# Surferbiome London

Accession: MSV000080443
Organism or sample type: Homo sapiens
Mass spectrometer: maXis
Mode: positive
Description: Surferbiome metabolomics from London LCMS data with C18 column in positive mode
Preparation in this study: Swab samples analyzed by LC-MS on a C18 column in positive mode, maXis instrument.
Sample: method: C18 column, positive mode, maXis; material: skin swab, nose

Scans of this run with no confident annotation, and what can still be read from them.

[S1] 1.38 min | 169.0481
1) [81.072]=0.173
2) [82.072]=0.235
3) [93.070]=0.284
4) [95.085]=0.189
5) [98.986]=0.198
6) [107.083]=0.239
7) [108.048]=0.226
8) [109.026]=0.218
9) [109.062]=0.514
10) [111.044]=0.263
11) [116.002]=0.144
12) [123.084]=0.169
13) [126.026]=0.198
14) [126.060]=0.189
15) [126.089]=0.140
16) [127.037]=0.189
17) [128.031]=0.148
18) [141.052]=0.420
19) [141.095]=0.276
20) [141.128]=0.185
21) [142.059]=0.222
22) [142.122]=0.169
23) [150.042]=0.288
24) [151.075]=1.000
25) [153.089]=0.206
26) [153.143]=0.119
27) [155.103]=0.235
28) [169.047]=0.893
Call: Precursor loses CO to 141.052, C2H2O to 127.037, C2H4O2 to 109.026. By mass alone: 111.044 C6H7O2+, 93.070 C7H9+.

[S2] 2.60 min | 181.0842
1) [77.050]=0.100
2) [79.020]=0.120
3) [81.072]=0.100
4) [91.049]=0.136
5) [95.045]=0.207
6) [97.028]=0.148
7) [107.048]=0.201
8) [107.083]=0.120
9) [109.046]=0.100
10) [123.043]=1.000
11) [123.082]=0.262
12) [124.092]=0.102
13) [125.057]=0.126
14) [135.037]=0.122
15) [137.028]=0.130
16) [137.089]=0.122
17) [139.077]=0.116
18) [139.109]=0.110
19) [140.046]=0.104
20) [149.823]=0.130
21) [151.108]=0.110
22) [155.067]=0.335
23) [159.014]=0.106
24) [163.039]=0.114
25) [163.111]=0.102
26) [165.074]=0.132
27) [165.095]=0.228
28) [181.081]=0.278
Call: Precursor loses C2H2O3 to 107.083. By mass alone: 97.028 C5H5O2+.

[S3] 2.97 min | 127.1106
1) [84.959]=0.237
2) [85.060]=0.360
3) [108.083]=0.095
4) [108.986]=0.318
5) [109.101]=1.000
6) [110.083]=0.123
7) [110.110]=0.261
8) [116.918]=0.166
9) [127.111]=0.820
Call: Precursor loses NH3 to 110.083. By mass alone: 109.101 C8H13+.
